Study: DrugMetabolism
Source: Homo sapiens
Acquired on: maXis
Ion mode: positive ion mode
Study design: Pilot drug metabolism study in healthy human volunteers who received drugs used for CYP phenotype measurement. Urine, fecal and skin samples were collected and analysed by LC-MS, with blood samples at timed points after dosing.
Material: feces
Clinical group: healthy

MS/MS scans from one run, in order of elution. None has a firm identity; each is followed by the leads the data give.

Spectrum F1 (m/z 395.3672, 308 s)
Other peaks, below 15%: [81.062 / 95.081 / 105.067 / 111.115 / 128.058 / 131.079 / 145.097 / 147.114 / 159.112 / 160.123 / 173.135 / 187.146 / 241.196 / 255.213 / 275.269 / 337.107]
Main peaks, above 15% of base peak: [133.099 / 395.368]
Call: Fragments with one fitting formula: 131.079 C5H11N2O2+, 111.115 C8H15+.

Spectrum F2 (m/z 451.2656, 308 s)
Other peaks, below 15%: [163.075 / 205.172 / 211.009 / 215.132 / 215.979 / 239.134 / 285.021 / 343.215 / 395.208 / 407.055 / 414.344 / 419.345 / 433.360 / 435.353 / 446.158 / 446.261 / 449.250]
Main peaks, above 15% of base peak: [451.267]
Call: Tentative composition C23H40NaO7+. This ion alone may not settle the call.

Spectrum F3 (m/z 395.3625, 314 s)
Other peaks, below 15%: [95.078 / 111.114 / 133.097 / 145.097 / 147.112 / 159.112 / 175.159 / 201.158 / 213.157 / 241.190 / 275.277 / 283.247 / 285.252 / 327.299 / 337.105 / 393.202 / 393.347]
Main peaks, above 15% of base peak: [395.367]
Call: Tentative composition C29H47+. This scan alone may not settle the call.

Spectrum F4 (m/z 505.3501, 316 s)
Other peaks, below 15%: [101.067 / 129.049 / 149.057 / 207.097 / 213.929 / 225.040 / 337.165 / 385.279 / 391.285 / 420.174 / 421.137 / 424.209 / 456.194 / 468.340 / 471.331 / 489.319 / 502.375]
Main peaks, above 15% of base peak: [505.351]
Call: Tentative composition C28H50NaO6+. This ion alone may not settle the call.

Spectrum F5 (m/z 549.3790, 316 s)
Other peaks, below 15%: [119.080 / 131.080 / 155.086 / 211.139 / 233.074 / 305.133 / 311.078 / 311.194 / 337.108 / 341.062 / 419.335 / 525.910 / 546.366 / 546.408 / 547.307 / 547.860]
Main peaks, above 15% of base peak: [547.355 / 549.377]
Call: Tentative composition C32H53O7+.

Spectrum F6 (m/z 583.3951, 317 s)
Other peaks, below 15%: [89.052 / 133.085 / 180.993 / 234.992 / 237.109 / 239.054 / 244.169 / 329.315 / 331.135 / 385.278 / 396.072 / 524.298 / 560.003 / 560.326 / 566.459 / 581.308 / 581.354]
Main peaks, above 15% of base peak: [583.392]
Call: Tentative composition C34H56NaO6+. This ion alone may not settle the call.

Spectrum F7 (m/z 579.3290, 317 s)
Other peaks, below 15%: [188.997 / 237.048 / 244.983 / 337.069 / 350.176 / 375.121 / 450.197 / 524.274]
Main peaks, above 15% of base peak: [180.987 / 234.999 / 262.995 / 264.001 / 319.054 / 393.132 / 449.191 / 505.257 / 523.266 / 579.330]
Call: Peaks explained: 505.257 C24H42O9P+, 449.191 C20H34O9P+, 393.132 C16H26O9P+, 234.999 C7H8O7P+. Tentative composition C28H52O10P+.

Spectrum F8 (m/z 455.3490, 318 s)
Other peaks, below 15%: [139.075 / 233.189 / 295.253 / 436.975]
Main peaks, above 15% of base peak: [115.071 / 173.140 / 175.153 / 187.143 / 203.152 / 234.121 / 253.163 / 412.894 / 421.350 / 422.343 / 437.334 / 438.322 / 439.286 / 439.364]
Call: Neutral losses: NH3 to 438.322, H2O to 437.334.

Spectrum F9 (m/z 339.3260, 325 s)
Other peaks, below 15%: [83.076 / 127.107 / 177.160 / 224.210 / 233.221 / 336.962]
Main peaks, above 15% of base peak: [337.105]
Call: The ion is C22H43O2+. This scan alone may not settle the call. Much of the strong signal is not assigned to this ion.

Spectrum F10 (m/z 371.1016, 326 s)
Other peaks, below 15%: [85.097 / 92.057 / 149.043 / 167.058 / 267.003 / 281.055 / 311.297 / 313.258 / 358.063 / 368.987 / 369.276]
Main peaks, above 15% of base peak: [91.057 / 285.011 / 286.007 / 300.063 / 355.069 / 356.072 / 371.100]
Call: Likely siloxane background ion.

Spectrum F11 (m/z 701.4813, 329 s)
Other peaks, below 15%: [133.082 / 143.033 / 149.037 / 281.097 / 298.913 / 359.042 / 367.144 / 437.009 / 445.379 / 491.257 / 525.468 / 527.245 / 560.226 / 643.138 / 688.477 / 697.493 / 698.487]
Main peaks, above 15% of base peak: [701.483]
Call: Tentative composition C36H70NaO11+. This scan alone may not settle the call.

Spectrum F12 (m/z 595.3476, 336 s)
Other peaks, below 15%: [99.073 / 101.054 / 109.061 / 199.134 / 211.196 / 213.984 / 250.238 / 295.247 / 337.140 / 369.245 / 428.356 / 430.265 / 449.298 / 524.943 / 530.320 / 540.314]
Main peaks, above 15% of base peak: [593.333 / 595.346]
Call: Tentative composition C30H52NaO10+. This ion alone may not settle the call.

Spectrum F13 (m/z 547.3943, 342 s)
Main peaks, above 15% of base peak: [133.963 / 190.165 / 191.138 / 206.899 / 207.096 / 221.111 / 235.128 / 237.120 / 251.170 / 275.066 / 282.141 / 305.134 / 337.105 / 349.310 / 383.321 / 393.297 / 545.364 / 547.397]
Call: Candidate ion formulas, none certain: C28H55N2O8+ 0.09.

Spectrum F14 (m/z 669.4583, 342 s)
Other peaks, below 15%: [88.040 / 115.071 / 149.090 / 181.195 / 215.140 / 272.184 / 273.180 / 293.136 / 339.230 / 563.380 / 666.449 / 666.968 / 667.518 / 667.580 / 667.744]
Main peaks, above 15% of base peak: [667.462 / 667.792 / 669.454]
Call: Fragments with one fitting formula: 149.090 C5H13N2O3+, 88.040 C3H6NO2+.

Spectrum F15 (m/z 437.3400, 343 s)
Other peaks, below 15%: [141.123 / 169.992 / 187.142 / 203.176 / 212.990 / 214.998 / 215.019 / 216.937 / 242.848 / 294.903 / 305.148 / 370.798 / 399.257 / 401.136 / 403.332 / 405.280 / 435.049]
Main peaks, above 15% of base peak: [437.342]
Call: Tentative composition C30H45O2+. This scan alone may not settle the call.
